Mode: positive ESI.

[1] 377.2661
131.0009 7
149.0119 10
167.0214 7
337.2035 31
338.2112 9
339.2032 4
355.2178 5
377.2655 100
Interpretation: The ion is C21H38NaO4+. Another ion of the same compound would help confirm this. Retention time: 488 s.

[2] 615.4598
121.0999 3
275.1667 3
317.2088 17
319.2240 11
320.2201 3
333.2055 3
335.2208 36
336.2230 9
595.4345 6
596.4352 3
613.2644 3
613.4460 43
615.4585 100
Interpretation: Ion formula probably C36H64NaO6+. Confidence 0.56. Retention time: 565 s.
Annotated peaks: m/z 317.2088 C18H30NaO3+ | m/z 319.2240 C18H32NaO3+ | m/z 333.2055 C20H29O4+ | m/z 335.2208 C20H31O4+ | m/z 615.4585 C36H64NaO6+ precursor

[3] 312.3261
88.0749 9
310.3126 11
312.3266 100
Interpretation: The ion is C20H42NO+. A better scan would help confirm this. Retention time: 565 s.

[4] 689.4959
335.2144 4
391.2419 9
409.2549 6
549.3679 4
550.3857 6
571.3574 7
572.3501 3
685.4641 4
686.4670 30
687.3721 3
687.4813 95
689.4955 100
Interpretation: Ion formula probably C41H69O8+. A better scan would help confirm this. Retention time: 552 s.

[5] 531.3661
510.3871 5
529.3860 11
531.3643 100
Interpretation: The ion is C30H52NaO6+. A better scan would help confirm this. Retention time: 560 s.

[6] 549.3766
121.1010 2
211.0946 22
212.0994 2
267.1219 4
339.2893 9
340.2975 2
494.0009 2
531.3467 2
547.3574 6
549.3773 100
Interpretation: Ion formula probably C30H54NaO7+. Retention time: 548 s.
Annotated peaks: m/z 121.1010 C9H13+ | m/z 211.0946 C9H16NaO4+ | m/z 267.1219 C14H19O5+ | m/z 339.2893 C21H39O3+ | m/z 549.3773 C30H54NaO7+ precursor

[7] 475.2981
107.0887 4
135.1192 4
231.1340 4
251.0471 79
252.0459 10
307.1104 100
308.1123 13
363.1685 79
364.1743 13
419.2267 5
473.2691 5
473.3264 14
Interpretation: Ion formula probably C28H44O4P+. A better scan would help confirm this. Retention time: 494 s.

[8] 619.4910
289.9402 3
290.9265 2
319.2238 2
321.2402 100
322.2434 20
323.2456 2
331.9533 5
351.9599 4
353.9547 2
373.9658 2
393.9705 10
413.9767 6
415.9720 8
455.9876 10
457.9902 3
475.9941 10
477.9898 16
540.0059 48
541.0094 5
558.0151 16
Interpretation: The ion is C36H68NaO6+. Some main peaks are unassigned, so the spectrum may be mixed. Retention time: 479 s.

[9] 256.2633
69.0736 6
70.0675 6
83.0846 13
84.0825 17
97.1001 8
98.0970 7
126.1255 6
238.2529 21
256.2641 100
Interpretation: The ion is C16H34NO+. A better scan would help confirm this. Retention time: 555 s.

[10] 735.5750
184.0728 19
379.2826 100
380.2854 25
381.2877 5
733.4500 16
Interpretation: Ion formula probably C42H80NaO8+. Confidence 0.84. Retention time: 518 s.
Annotated peaks: m/z 184.0728 C9H12O4+•

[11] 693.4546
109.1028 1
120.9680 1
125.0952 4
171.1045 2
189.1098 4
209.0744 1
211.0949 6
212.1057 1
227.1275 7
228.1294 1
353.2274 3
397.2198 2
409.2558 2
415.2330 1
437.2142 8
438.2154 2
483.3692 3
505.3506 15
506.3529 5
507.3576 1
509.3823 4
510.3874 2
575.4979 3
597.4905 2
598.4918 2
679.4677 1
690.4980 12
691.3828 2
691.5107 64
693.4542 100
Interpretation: The ion is C37H66NaO10+. Retention time: 573 s.

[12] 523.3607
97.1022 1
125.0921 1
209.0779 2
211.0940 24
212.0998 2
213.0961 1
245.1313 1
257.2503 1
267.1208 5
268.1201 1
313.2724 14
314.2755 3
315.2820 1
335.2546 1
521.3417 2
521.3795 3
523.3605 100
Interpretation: Ion formula probably C28H52NaO7+. Confidence 0.52. Retention time: 542 s.
Annotated peaks: m/z 209.0779 C9H14NaO4+ | m/z 211.0940 C9H16NaO4+ | m/z 267.1208 C12H20NaO5+ | m/z 313.2724 C19H37O3+ | m/z 335.2546 C19H36NaO3+ | m/z 523.3605 C28H52NaO7+ precursor

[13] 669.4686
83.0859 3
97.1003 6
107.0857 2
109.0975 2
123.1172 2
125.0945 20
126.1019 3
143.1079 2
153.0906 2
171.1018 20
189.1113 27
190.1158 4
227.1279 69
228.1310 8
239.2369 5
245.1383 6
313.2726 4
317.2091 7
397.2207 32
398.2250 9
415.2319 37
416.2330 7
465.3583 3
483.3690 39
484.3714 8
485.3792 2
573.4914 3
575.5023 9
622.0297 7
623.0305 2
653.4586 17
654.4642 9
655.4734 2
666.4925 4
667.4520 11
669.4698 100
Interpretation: Ion formula probably C39H66NaO7+. The call may need more than this one scan. Confidence 0.60. Retention time: 572 s.
Annotated peaks: m/z 83.0859 C6H11+ | m/z 97.1003 C7H13+ | m/z 125.0945 C6H14NaO+ | m/z 171.1018 C9H15O3+ | m/z 189.1113 C9H17O4+ | m/z 227.1279 C12H19O4+ | m/z 239.2369 C16H31O+ | m/z 245.1383 C12H21O5+ | m/z 313.2726 C19H37O3+ | m/z 317.2091 C18H30NaO3+ | m/z 465.3583 C28H49O5+ | m/z 483.3690 C28H51O6+ | m/z 669.4698 C39H66NaO7+ precursor

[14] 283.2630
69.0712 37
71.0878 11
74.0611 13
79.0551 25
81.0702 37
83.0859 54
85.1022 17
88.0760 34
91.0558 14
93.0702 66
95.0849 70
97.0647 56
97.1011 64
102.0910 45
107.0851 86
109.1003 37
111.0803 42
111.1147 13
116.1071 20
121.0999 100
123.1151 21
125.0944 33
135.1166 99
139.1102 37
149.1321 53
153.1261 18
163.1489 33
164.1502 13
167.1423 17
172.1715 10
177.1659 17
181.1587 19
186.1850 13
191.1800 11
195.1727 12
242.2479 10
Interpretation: Likely formula C18H34O2 ([M+H]+, ion C18H35O2+). Confidence 0.84. Retention time: 542 s.
Annotated peaks: m/z 79.0551 C6H7+ | m/z 81.0702 C6H9+ | m/z 83.0859 C6H11+ | m/z 93.0702 C7H9+ | m/z 95.0849 C7H11+ | m/z 97.0647 C6H9O+ | m/z 97.1011 C7H13+ | m/z 107.0851 C8H11+ | m/z 109.1003 C8H13+ | m/z 111.0803 C7H11O+ | m/z 135.1166 C10H15+ | m/z 149.1321 C11H17+ | m/z 167.1423 C11H19O+ | m/z 181.1587 C12H21O+

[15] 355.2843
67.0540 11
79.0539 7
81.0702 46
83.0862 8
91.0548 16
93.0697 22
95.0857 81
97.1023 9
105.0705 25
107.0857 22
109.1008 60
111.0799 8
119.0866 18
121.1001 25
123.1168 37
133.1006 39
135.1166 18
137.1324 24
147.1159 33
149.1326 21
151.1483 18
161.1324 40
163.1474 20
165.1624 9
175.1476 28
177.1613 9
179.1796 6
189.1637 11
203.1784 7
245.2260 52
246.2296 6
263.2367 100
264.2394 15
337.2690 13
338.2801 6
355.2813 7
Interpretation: Likely formula C21H38O4 ([M+H]+, ion C21H39O4+). Confidence 0.95. Retention time: 488 s.
Annotated peaks: m/z 67.0540 C5H7+ | m/z 79.0539 C6H7+ | m/z 81.0702 C6H9+ | m/z 83.0862 C6H11+ | m/z 91.0548 C7H7+ | m/z 93.0697 C7H9+ | m/z 95.0857 C7H11+ | m/z 105.0705 C8H9+ | m/z 107.0857 C8H11+ | m/z 109.1008 C8H13+ | m/z 111.0799 C7H11O+ | m/z 121.1001 C9H13+ | m/z 123.1168 C9H15+ | m/z 133.1006 C10H13+ | m/z 135.1166 C10H15+ | m/z 137.1324 C10H17+ | m/z 147.1159 C11H15+ | m/z 149.1326 C11H17+ | m/z 151.1483 C11H19+ | m/z 161.1324 C12H17+ | m/z 163.1474 C12H19+ | m/z 175.1476 C13H19+ | m/z 179.1796 C13H23+ | m/z 189.1637 C14H21+ | m/z 245.2260 C18H29+ | m/z 263.2367 C18H31O+ (loss of C3H8O3) | m/z 355.2813 C21H39O4+ precursor

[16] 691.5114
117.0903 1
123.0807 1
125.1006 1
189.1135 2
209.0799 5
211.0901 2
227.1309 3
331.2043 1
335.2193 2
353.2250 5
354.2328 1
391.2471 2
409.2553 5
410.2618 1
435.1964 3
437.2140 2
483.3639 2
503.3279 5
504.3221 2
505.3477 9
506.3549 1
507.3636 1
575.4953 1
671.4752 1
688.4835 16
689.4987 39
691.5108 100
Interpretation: The ion is C39H72NaO8+. A better scan would help confirm this. Retention time: 570 s.

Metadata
Source given for the study: food metagenome
Acquired on: maXis
Setting: solid material, frozen
Food category: food_source_complex
Method: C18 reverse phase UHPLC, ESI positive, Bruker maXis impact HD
Extract: ethanol-water (19:1)
Material: Grain_mixtures_zoo_foods_soy_base
Study: GFOP - Food - Beverage - Data set 1
